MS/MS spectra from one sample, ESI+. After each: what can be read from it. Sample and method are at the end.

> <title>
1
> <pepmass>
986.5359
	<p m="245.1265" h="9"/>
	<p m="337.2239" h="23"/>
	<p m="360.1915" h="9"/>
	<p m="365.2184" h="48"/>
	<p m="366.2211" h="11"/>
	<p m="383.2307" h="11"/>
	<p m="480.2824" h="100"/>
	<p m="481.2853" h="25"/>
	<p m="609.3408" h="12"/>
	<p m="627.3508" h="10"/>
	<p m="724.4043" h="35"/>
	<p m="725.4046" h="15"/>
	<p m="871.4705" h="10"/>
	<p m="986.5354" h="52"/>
[M+H]+ of C51H71N9O11; a weak lead is CCC(C)C(NC(=O)C1CCCN1C(=O)CNC(=O)C1CCCN1C(=O)C(Cc1ccccc1)NC(=O)C1CCCN1C(=O)C(Cc1ccc(O)cc1)NC(=O)C(N)C(C)C)C(=O)N1CCCC1C(=O)O or something close to it. Class: Carboxylic acids and derivatives. Retention time: 3.4 min.
Chance of each structure for C51H71N9O11 [M+H]+: CCC(C)C(NC(=O)C1CCCN1C(=O)CNC(=O)C1CCCN1C(=O)C(Cc1ccccc1)NC(=O)C1CCCN1C(=O)C(Cc1ccc(O)cc1)NC(=O)C(N)C(C)C)C(=O)N1CCCC1C(=O)O 0.53; CC(C)CC(NC(=O)C1CCCN1C(=O)CNC(=O)C1CCCN1C(=O)C(Cc1ccccc1)NC(=O)C1CCCN1C(=O)C(Cc1ccc(O)cc1)NC(=O)C(N)C(C)C)C(=O)N1CCCC1C(=O)O (in silico) 0.03; other 0.44
Assigned peaks: 337.2239 C17H29N4O3+; 986.5354 C51H72N9O11+ (precursor)

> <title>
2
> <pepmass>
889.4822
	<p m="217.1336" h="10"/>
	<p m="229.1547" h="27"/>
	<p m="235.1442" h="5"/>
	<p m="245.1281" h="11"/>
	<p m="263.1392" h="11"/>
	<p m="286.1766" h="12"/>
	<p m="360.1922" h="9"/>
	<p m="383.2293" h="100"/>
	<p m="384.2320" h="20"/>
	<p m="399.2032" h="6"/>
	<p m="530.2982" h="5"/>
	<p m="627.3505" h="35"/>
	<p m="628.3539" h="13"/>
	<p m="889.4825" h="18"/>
[M+H]+ of C46H64N8O10; a weak lead is CCC(C)C(NC(=O)C1CCCN1C(=O)CNC(=O)C1CCCN1C(=O)C(Cc1ccccc1)NC(=O)C1CCCN1C(=O)C(Cc1ccc(O)cc1)NC(=O)C(N)C(C)C)C(=O)O or something close to it. Retention time: 3.4 min.
Chance of each structure for C46H64N8O10 [M+H]+: CCC(C)C(NC(=O)C1CCCN1C(=O)CNC(=O)C1CCCN1C(=O)C(Cc1ccccc1)NC(=O)C1CCCN1C(=O)C(Cc1ccc(O)cc1)NC(=O)C(N)C(C)C)C(=O)O 0.38; other 0.62
Assigned peaks: 217.1336 C13H17N2O+; 229.1547 C11H21N2O3+; 235.1442 C13H19N2O2+; 245.1281 C14H17N2O2+; 263.1392 C14H19N2O3+; 889.4825 C46H65N8O10+ (precursor)

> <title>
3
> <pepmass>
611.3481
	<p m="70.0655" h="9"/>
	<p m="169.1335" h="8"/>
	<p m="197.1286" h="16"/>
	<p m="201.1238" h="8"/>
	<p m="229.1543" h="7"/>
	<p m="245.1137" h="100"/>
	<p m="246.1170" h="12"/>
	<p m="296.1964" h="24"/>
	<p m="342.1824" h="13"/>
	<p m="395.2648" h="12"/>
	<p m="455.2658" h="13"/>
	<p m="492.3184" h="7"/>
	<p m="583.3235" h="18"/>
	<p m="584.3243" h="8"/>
Low-mass fragments fit 169.1335 C9H17N2O+, 70.0655 C4H8N+. Retention time: 3.4 min.

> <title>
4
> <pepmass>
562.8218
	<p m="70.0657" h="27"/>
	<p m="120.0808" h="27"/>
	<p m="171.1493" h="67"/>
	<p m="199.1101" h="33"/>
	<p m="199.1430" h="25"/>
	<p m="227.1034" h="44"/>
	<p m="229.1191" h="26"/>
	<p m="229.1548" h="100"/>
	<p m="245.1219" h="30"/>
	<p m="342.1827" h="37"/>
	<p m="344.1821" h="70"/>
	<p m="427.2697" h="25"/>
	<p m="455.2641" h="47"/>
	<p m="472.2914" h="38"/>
Low-mass fragments fit 171.1493 C9H19N2O+, 120.0808 C8H10N+, 70.0657 C4H8N+. Retention time: 3.4 min.

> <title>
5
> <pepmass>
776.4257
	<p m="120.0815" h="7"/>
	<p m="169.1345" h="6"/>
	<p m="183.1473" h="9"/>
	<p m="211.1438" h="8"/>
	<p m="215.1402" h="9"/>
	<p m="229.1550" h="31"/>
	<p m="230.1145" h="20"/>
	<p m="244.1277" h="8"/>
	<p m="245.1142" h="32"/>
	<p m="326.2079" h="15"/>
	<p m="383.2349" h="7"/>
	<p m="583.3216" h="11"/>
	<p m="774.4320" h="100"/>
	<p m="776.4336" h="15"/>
Low-mass fragments fit 120.0815 C8H10N+. Retention time: 3.5 min.

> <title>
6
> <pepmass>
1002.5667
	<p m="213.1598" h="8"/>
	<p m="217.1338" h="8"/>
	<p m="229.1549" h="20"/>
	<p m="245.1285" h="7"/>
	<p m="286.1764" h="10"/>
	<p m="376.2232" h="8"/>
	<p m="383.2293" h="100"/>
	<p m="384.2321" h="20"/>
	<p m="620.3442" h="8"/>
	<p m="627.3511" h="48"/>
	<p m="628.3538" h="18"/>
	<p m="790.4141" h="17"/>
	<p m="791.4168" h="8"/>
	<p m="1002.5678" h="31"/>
C52H76N9O11+; most likely C52H75N9O11 as [M+H]+. No structure assigned. Retention time: 3.5 min.
Assigned peaks: 213.1598 C11H21N2O2+; 217.1338 C13H17N2O+; 229.1549 C11H21N2O3+; 245.1285 C14H17N2O2+; 1002.5678 C52H76N9O11+ (precursor)

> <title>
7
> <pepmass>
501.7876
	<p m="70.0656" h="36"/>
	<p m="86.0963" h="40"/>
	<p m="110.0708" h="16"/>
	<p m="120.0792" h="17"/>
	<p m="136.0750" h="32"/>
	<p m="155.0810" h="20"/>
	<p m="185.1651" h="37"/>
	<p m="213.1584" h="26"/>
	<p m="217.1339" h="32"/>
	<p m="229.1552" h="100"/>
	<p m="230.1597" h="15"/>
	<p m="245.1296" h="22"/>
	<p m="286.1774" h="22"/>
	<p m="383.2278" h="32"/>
Low-mass fragments fit 110.0708 C5H8N3+, 86.0963 C5H12N+, 70.0656 C4H8N+. Retention time: 3.5 min.

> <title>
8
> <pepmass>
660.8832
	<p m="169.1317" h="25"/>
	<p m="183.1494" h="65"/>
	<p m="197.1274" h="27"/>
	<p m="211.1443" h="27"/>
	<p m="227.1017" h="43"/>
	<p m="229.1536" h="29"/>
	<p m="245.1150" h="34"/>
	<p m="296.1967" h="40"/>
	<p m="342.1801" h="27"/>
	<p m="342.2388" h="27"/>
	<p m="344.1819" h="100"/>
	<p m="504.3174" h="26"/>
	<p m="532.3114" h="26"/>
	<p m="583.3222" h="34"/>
No annotation. Retention time: 3.6 min.

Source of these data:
Species: Bacteroides thetaiotaomicron
MS platform: impact HD
Treatment: no compound mix (control)
Strain: VPI-5482
Medium: diluted BHI
Time: 48 h
Material: bacterial culture
Setting: anaerobic
Extract: methanol-water (1:1)
Title: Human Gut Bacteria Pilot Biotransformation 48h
